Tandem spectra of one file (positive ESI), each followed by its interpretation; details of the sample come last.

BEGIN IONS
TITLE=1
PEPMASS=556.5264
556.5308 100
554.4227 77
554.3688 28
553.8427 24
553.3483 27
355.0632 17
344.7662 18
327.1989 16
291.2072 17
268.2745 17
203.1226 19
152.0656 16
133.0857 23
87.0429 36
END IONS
Tentative composition C34H70NO4+. A better scan would help confirm this. Much of the strong signal is not assigned to this ion. Elutes at 9.4 min.

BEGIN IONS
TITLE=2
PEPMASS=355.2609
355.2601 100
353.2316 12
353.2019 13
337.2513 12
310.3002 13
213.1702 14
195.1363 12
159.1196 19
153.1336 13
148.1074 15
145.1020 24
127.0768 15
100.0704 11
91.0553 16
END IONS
The ion is C24H35O2+. A better scan would help confirm this. Elutes at 9.4 min.

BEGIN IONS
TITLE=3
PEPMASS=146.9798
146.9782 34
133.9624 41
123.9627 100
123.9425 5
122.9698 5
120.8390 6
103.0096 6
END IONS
Reads as inorganic or metal-containing ion. Estimated probability 0.80. Elutes at 9.5 min.

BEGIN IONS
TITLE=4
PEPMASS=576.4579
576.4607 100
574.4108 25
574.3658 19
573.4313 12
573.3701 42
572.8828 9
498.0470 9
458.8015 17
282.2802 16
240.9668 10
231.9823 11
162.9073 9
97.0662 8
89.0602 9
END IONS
Tentative composition C33H63NNaO5+. Another ion of the same compound would help confirm this. Elutes at 9.5 min.

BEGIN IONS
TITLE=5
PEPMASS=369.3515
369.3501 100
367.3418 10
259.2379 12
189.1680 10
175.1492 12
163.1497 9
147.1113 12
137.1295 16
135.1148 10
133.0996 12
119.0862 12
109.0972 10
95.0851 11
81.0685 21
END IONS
The ion is C27H45+. Elutes at 9.6 min.

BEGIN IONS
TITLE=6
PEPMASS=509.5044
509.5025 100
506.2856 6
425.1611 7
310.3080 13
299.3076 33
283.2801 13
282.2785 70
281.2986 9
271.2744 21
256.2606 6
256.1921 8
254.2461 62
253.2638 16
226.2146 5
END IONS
Tentative composition C32H65N2O2+. A better scan would help confirm this. Estimated probability 0.78. Elutes at 9.7 min.
Chance of each structure for C32H64N2O2 [M+H]+: N-[2-(tetradecanoylamino)ethyl]hexadecanamide, CCCCCCCCCCCCCCCC(=O)NCCNC(=O)CCCCCCCCCCCCC (0.11) | N-[4-(tetradecanoylamino)butyl]tetradecanamide, CCCCCCCCCCCCCC(=O)NCCCCNC(=O)CCCCCCCCCCCCC (0.03) | other (0.86)
Peak assignments: 509.5025 C32H65N2O2+ precursor | 310.3080 C20H40NO+ | 282.2785 C18H36NO+ | 271.2744 C16H35N2O+ | 254.2461 C16H32NO+ | 253.2638 C16H33N2+

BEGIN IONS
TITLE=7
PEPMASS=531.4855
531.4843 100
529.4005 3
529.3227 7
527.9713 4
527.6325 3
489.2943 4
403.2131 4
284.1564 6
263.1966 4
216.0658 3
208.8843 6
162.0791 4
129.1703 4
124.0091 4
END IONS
Tentative composition C32H64N2NaO2+. Another ion of the same compound would help confirm this. Elutes at 9.7 min.

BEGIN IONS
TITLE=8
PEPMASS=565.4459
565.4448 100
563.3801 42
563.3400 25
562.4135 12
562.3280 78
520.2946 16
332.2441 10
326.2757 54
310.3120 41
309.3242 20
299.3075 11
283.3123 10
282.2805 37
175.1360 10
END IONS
Tentative composition C32H62NaO6+. Another ion of the same compound would help confirm this. Much of the strong signal is not assigned to this ion. Elutes at 9.7 min.

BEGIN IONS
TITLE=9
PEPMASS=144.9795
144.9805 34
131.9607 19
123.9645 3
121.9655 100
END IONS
Reads as inorganic or metal-containing ion. Estimated probability 0.80. Elutes at 9.9 min.

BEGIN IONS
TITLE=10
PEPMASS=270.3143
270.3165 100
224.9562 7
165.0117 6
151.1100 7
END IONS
Tentative composition C18H40N+. Elutes at 9.9 min.

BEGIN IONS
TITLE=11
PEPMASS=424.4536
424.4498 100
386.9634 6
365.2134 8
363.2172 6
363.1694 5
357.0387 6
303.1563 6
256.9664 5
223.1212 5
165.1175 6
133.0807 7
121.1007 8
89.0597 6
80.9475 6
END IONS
Tentative composition C28H58NO+. A better scan would help confirm this. Elutes at 10.0 min.

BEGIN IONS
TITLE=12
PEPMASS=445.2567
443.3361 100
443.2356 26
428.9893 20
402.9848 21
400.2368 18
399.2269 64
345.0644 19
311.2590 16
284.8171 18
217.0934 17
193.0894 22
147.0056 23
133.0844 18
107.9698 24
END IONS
Tentative composition C24H38NaO6+. A better scan would help confirm this. Elutes at 10.0 min.

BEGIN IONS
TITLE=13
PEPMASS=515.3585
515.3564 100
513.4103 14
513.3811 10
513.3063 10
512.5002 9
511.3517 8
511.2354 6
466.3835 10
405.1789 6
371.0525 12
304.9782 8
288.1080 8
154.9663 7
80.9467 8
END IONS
Tentative composition C28H51O8+. A better scan would help confirm this. Elutes at 10.2 min.

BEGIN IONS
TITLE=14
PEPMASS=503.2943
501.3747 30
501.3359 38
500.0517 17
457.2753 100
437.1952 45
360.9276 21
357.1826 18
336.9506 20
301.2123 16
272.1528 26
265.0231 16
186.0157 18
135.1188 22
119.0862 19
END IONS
Tentative composition C27H44NaO7+. A better scan would help confirm this. Elutes at 10.2 min.

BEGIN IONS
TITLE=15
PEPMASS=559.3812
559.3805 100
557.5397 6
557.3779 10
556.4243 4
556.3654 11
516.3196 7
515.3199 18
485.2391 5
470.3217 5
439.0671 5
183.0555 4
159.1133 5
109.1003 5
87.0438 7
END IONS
Small ions: 109.1003 C8H13+, 87.0438 C4H7O2+. Elutes at 10.2 min.

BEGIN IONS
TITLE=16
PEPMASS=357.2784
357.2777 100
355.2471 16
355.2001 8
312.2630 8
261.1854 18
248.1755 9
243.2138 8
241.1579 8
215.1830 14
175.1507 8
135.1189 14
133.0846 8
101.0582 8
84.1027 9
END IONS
Tentative composition C24H37O2+. Elutes at 10.2 min.

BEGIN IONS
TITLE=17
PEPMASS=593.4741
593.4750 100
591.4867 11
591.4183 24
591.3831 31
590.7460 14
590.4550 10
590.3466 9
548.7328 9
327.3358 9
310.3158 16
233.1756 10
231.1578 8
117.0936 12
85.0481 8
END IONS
Tentative composition C36H65O6+. A better scan would help confirm this. Elutes at 10.3 min.

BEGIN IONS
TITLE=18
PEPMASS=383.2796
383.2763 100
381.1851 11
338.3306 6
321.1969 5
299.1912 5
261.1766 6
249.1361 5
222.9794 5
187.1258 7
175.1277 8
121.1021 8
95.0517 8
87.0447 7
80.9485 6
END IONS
Tentative composition C22H39O5+. A better scan would help confirm this. Elutes at 10.3 min.

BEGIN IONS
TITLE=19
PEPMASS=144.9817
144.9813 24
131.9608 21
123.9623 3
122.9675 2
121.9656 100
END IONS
Reads as inorganic or metal-containing ion. Estimated probability 0.80. Elutes at 10.3 min.

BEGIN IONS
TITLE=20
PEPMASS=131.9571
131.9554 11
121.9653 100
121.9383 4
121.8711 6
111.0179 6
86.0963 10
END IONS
No confident match or formula. Elutes at 10.4 min.

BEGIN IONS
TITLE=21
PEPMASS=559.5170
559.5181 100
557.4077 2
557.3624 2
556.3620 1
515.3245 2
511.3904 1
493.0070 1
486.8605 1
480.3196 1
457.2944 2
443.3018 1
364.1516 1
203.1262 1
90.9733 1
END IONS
The ion is C34H68N2NaO2+. Another ion of the same compound would help confirm this. Elutes at 10.4 min.

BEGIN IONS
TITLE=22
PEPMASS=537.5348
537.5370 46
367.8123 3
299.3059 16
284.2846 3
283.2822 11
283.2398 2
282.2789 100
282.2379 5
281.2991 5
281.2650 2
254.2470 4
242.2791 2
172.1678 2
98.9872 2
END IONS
[M+H]+ of C34H68N2O2; a weak lead is N-[2-(hexadecanoylamino)ethyl]hexadecanamide, CCCCCCCCCCCCCCCC(=O)NCCNC(=O)CCCCCCCCCCCCCCC or something close to it. Class: Fatty Acyls. Estimated probability 0.69. Elutes at 10.4 min.
Chance of each structure for C34H68N2O2 [M+H]+: N-[2-(hexadecanoylamino)ethyl]hexadecanamide, CCCCCCCCCCCCCCCC(=O)NCCNC(=O)CCCCCCCCCCCCCCC (0.69) | other (0.31)
Peak assignments: 537.5370 C34H69N2O2+ precursor | 299.3059 C18H39N2O+ | 282.2789 C18H36NO+ | 254.2470 C16H32NO+

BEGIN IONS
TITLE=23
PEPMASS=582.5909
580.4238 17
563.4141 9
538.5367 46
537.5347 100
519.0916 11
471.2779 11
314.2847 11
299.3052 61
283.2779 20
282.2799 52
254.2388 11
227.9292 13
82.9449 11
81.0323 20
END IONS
Tentative composition C36H76N3O2+. A better scan would help confirm this. Estimated probability 0.68. Elutes at 10.5 min.
Chance of each structure for C36H72N2O2 [M+NH4]+: N-[2-(hexadecanoylamino)ethyl]octadecanamide, CCCCCCCCCCCCCCCCCC(=O)NCCNC(=O)CCCCCCCCCCCCCCC (0.30) | other (0.70)
Peak assignments: 537.5347 C34H69N2O2+ | 314.2847 C22H36N+ | 299.3052 C18H39N2O+ | 282.2799 C18H36NO+

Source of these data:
Sample origin: Homo sapiens
Acquired on: maXis
Study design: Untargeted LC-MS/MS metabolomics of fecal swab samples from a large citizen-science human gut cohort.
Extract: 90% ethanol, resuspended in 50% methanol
Clinical group: unhealthy (not otherwise specified)
Material: feces
Project: AmericanGut3K dataset
Tags: Fecal
